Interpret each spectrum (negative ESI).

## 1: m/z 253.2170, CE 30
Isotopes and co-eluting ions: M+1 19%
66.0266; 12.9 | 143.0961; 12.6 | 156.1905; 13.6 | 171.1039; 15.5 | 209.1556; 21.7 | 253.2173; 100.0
C16H29O2-; most likely C16H30O2 as [M-H]-. No structure assigned. Eluted at 26.4 min.

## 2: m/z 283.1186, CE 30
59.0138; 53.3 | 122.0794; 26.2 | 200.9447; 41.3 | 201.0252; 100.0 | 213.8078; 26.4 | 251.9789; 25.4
Best ion formula, uncertain: C14H19O6-. Another ion of the same compound would help confirm this. The spectrum may be mixed. Eluted at 26.4 min.

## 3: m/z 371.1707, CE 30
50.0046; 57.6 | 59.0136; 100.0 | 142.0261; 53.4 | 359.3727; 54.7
The ion is C18H27O8-. A better scan would help confirm this. The spectrum may be mixed. Eluted at 26.4 min.

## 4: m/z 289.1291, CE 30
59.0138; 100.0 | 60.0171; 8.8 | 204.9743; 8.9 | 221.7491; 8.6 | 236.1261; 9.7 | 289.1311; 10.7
Best ion formula, uncertain: C13H21O7-. Estimated probability 0.64. The spectrum may be mixed. Eluted at 26.4 min.
Annotated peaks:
  59.0138 C2H3O2-
  289.1311 C13H21O7- precursor

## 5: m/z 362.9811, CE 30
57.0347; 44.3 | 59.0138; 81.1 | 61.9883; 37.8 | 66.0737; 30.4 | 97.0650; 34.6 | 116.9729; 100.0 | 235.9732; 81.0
Probably not a sample metabolite as such: salt cluster ion, C8H12O8ClNa4-. Estimated probability 0.93. The spectrum may be mixed. Eluted at 26.4 min.

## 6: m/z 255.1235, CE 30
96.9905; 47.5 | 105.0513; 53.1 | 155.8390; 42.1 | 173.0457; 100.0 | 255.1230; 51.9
Best ion formula, uncertain: C13H19O5-. A better scan would help confirm this. The spectrum may be mixed. Eluted at 26.4 min.

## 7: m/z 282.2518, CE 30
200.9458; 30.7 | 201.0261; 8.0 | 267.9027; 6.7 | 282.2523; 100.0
Best ion formula, uncertain: C18H33O2-. What was isolated is the M+1 isotope of that ion. Eluted at 26.4 min.

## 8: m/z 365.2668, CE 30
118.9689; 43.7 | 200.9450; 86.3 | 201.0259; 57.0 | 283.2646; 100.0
Best ion formula, uncertain: C20H38NaO4-. Another ion of the same compound would help confirm this. Much of the strong signal is not assigned to this ion. The spectrum may be mixed. Eluted at 26.4 min.

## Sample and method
Organism: Caenorhabditis elegans
MS platform: Thermo Orbitrap ID-X Tribrid
Study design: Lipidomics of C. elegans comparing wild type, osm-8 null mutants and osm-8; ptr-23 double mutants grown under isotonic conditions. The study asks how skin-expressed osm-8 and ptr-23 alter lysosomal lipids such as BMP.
Method: negative mode lipidomics, C18
Time: day 1 adult
Genotype: wild type
Medium: NGM plates with OP50, 51 mM NaCl
Material: whole worms (day 1 adults)
Study: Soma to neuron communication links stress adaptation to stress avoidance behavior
